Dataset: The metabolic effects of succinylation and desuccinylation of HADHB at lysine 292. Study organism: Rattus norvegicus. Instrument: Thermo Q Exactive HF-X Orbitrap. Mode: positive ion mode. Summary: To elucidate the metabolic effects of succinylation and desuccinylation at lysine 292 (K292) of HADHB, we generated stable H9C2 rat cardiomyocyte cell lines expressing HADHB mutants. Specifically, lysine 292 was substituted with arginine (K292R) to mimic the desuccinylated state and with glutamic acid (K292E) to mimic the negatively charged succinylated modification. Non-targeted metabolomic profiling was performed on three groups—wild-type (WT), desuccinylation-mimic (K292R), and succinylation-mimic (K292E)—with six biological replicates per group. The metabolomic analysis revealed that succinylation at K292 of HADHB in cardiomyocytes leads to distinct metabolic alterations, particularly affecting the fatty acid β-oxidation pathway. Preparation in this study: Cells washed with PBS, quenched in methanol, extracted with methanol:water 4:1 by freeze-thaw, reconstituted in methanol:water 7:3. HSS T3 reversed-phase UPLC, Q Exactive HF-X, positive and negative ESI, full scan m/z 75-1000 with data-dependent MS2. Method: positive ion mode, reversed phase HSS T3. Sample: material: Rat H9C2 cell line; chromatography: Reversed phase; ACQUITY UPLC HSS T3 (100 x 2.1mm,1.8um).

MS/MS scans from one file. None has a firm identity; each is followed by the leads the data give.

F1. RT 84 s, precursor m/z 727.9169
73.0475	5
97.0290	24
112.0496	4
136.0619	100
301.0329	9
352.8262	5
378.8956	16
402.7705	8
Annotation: By mass alone: 136.0619 C5H6N5+, 97.0290 C5H5O2+. Often a marker: 136.0619 (protonated adenine); isomers are possible.

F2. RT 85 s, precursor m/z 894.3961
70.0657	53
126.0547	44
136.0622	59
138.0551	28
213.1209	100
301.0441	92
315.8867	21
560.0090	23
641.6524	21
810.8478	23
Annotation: By mass alone: 138.0551 C7H8NO2+, 70.0657 C4H8N+. Often a marker: 70.0657 (proline immonium); isomers are possible.

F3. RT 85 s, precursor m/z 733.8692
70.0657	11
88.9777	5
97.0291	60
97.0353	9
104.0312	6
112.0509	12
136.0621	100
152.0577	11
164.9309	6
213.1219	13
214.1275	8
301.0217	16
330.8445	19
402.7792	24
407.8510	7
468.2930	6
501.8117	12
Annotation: By mass alone: 97.0291 C5H5O2+, 70.0657 C4H8N+.

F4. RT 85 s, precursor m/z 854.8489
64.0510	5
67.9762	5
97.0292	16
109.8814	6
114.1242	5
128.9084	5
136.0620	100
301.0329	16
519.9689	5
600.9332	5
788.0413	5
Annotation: By mass alone: 136.0620 C5H6N5+, 97.0292 C5H5O2+. Often a marker: 136.0620 (protonated adenine); isomers are possible.

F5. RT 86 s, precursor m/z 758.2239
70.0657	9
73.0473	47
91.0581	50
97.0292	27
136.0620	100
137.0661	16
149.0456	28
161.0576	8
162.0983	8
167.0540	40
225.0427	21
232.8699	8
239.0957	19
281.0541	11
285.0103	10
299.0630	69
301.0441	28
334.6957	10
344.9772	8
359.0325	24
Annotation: By mass alone: 136.0620 C5H6N5+, 97.0292 C5H5O2+, 70.0657 C4H8N+. Often a marker: 136.0620 (protonated adenine); isomers are possible.

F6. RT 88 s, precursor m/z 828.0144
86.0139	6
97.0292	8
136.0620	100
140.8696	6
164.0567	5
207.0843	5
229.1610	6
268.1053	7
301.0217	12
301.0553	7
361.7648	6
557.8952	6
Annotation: By mass alone: 136.0620 C5H6N5+, 97.0292 C5H5O2+. Often a marker: 136.0620 (protonated adenine); isomers are possible.

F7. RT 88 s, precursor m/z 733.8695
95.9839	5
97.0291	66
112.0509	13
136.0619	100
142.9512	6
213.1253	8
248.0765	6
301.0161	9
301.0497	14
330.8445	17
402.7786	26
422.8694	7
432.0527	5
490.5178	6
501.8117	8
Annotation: By mass alone: 136.0619 C5H6N5+, 97.0291 C5H5O2+. Often a marker: 136.0619 (protonated adenine); isomers are possible.

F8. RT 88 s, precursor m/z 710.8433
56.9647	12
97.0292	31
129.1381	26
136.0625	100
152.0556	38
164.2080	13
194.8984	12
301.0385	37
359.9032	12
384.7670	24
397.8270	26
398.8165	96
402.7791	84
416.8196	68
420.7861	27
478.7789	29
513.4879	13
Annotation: By mass alone: 129.1381 C7H17N2+, 97.0292 C5H5O2+.

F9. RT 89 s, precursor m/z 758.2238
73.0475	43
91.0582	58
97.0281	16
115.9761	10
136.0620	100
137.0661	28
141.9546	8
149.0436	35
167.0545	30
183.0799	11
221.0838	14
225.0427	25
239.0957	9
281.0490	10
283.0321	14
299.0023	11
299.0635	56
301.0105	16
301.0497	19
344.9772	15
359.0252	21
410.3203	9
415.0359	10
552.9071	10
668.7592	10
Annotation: Reads as siloxane background ion.

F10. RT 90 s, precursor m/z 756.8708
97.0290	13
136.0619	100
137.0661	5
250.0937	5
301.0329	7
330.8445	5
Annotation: By mass alone: 136.0619 C5H6N5+, 97.0290 C5H5O2+. Often a marker: 136.0619 (protonated adenine); isomers are possible.

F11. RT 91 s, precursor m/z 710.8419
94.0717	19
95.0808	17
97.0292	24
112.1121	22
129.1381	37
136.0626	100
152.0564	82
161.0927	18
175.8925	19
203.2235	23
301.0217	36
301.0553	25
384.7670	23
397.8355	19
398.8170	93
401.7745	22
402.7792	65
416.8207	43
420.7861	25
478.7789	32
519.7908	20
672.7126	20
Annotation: By mass alone: 129.1381 C7H17N2+, 112.1121 C7H14N+, 97.0292 C5H5O2+.

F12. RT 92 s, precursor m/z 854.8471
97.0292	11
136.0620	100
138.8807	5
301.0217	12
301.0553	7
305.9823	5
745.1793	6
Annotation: By mass alone: 136.0620 C5H6N5+, 97.0292 C5H5O2+. Often a marker: 136.0620 (protonated adenine); isomers are possible.

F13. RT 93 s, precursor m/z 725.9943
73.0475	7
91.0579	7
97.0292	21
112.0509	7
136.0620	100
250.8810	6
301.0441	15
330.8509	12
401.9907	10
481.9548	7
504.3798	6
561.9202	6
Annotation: By mass alone: 136.0620 C5H6N5+, 97.0292 C5H5O2+. Often a marker: 136.0620 (protonated adenine); isomers are possible.

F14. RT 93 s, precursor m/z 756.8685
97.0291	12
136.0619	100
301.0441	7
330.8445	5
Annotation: By mass alone: 136.0619 C5H6N5+, 97.0291 C5H5O2+. Often a marker: 136.0619 (protonated adenine); isomers are possible.

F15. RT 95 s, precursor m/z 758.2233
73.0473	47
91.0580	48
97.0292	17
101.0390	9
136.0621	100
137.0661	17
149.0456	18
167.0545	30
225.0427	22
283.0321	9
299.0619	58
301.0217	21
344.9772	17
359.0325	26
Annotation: Reads as siloxane background ion.

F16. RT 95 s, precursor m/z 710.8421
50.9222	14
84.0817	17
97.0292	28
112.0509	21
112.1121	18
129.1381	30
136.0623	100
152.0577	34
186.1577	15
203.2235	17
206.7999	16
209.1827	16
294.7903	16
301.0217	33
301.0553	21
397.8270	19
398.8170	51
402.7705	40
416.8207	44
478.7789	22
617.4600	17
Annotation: By mass alone: 129.1381 C7H17N2+, 112.1121 C7H14N+, 97.0292 C5H5O2+.
